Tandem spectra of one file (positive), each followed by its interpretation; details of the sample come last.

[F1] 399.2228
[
- 59.049 5 "C3H7O+"
- 89.059 26 "C4H9O2+"
- 117.054 100 "C5H9O3+"
- 133.085 19 "C6H13O3+"
- 161.080 5 "C7H13O4+"
- 399.224 7 "C17H35O10+ (precursor)"
]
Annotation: [M+H]+ of C17H34O10; best candidate, uncertain: COC(=O)COCCOCCOCCOCCOCCOCCOCCO. Class: Carboxylic acids and derivatives. (p = 0.60). RT 3.9 min.
Possible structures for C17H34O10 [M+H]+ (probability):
  0.60 COC(=O)COCCOCCOCCOCCOCCOCCOCCO
  0.05 O=C(O)CCOCCOCCOCCOCCOCCOCCOCCO
  0.35 not listed

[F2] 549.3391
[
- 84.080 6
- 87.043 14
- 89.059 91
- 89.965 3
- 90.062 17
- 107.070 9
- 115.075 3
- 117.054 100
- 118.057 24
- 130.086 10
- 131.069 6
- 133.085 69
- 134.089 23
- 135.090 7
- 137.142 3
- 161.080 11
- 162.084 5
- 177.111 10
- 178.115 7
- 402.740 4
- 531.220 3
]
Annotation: Fragments with one fitting formula: 133.085 C6H13O3+, 131.069 C6H11O3+, 130.086 C6H12NO2+, 117.054 C5H9O3+, 107.070 C4H11O3+, 89.059 C4H9O2+, 87.043 C4H7O2+, 84.080 C5H10N+. Often a marker: 133.085 (polyethylene glycol unit), 89.059 (polyethylene glycol unit); isomers are possible. RT 4.0 min.

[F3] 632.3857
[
- 56.953 5
- 69.033 6 "C4H5O+"
- 83.048 6 "C5H7O+"
- 87.044 24 "C4H7O2+"
- 89.059 89 "C4H9O2+"
- 99.043 32 "C5H7O2+"
- 107.070 6 "C4H11O3+"
- 111.043 29 "C6H7O2+"
- 125.059 13 "C7H9O2+"
- 131.069 9 "C6H11O3+"
- 133.085 100 "C6H13O3+"
- 155.070 28 "C8H11O3+"
- 173.080 17 "C8H13O4+"
- 177.112 22 "C8H17O4+"
- 199.095 10 "C10H15O4+"
- 239.148 12 "C10H23O6+"
- 261.134 5
- 336.200 6 "C15H30NO7+"
- 366.212 8
- 410.014 7
- 449.184 6 "C16H33O14+"
- 482.731 5
- 602.264 6
]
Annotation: Best ion formula, uncertain: C28H58NO14+. (p = 0.59). RT 3.9 min.

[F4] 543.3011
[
- 69.033 12 "C4H5O+"
- 72.081 4
- 83.049 6 "C5H7O+"
- 84.080 7
- 87.044 54 "C4H7O2+"
- 89.059 100 "C4H9O2+"
- 95.049 6 "C6H7O+"
- 99.043 29 "C5H7O2+"
- 101.059 5 "C5H9O2+"
- 107.070 8 "C4H11O3+"
- 111.044 22 "C6H7O2+"
- 117.054 10 "C5H9O3+"
- 125.059 15 "C7H9O2+"
- 129.055 8 "C6H9O3+"
- 131.070 12 "C6H11O3+"
- 133.085 81 "C6H13O3+"
- 137.060 6 "C8H9O2+"
- 151.096 7 "C6H15O4+"
- 155.070 29 "C8H11O3+"
- 173.081 10 "C8H13O4+"
- 177.112 13 "C8H17O4+"
- 195.123 9 "C8H19O5+"
- 199.096 9 "C10H15O4+"
- 208.097 7
- 232.117 8
- 233.121 6
- 239.148 7 "C10H23O6+"
- 276.143 20
- 277.146 14
- 287.147 6 "C14H23O6+"
- 289.123 6
- 373.746 5
- 409.224 5
- 482.252 8
- 483.262 47
- 525.168 4
]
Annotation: Ion C24H47O13+, likely [M+H]+ of C24H46O13; structure open. (p = 0.87). RT 3.8 min.
Possible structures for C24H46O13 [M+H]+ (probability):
  0.09 OCCOCCOCCOCCOCCOC1COC2C(OCCOCCOCCOCCO)COC12 (in silico)
  0.04 O=C(O)CCCCC(=O)OCCOCCOCCOCCOCCOCCOCCOCCOCCO
  0.87 not listed

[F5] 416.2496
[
- 59.049 3
- 89.059 26 "C4H9O2+ (*CCOCCO)"
- 117.054 100 "C5H9O3+"
- 133.085 28 "C6H13O3+ (*CCOCCOCCO)"
- 161.080 12 "C7H13O4+"
- 177.112 7 "C8H17O4+ (*CCOCCOCCOCCO)"
]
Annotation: [M+NH4]+ of C17H34O10, probably COC(=O)COCCOCCOCCOCCOCCOCCOCCO. Class: Carboxylic acids and derivatives. (p = 0.70). RT 3.9 min.
Possible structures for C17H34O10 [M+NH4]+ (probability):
  0.70 COC(=O)COCCOCCOCCOCCOCCOCCOCCO
  0.04 O=C(O)CCOCCOCCOCCOCCOCCOCCOCCO
  0.26 not listed

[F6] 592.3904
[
- 69.935 3
- 87.044 9 "C4H7O2+"
- 89.059 100 "C4H9O2+"
- 94.857 4
- 107.069 8 "C4H11O3+"
- 131.070 4
- 133.085 96 "C6H13O3+"
- 177.112 31 "C8H17O4+"
- 178.927 4
- 233.932 4
- 469.884 5
- 479.413 4
]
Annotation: Ion C26H58NO13+, likely [M+NH4]+ of C26H54O13; structure open. Class: Organooxygen compounds. (p = 0.76). RT 4.0 min.
Possible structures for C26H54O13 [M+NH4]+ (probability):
  0.43 CCOCCOCCOCCOCCOCCOCCOCCOCCOCCOCCOCCOCCO
  0.05 OCCOCCOCCOCCOCCOCCCCOCCOCCOCCOCCOCCOCCO
  0.52 not listed

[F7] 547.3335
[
- 86.933 5
- 87.043 11 "C4H7O2+"
- 89.059 100 "C4H9O2+ (*CCOCCO)"
- 96.017 5
- 128.922 5
- 129.998 6
- 131.078 6
- 133.085 81 "C6H13O3+ (*CCOCCOCCO)"
- 167.898 5
- 177.110 6 "C8H17O4+ (*CCOCCOCCOCCO)"
- 181.140 5
- 181.203 6
- 203.899 6
- 238.867 5
- 304.160 5
- 386.892 5
- 402.280 5
- 414.754 5
- 529.891 5
]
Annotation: [M+H]+ of C24H50O13, probably dodecaethylene glycol, OCCOCCOCCOCCOCCOCCOCCOCCOCCOCCOCCOCCO. A better scan would help confirm this. (p = 0.77). RT 4.0 min.
Possible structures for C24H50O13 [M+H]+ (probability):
  0.77 dodecaethylene glycol, OCCOCCOCCOCCOCCOCCOCCOCCOCCOCCOCCOCCO
  0.04 OCCOCCOCCOCCOCCOCCCCOCCOCCOCCOCCOCCOO
  0.19 not listed

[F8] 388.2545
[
- 87.044 100 "C4H7O2+"
- 88.047 3
- 89.059 9 "C4H9O2+"
- 113.059 10 "C6H9O2+"
- 117.090 4 "C6H13O2+"
- 131.070 44 "C6H11O3+"
- 133.085 7 "C6H13O3+"
- 157.086 4
- 175.096 11 "C8H15O4+"
- 201.112 3
- 219.122 13
- 307.174 3
]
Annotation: [M+NH4]+ of C16H34O9; a weak lead is Octaethylene glycol, OCCOCCOCCOCCOCCOCCOCCOCCO or something close to it. Class: Organooxygen compounds. (p = 0.66). RT 3.9 min.
Possible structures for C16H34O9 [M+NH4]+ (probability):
  0.33 Octaethylene glycol, OCCOCCOCCOCCOCCOCCOCCOCCO
  0.67 not listed

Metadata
Source given for the study: environmental samples
Acquired on: LTQ Orbitrap Elite
Preparation in this study: Water extracted by PPL solid-phase extraction; aerosol collected on quartz fiber filters and extracted; LC-MS/MS in positive mode on LTQ Orbitrap Elite.
Sample: latitude and longitude as deposited: 32.55 N, 117.08 W; method: LC-MS/MS positive mode, LTQ Orbitrap Elite; material: seawater or river water; extract: PPL solid-phase extraction; site: Tijuana River; setting: river water (Tijuana River)
Title: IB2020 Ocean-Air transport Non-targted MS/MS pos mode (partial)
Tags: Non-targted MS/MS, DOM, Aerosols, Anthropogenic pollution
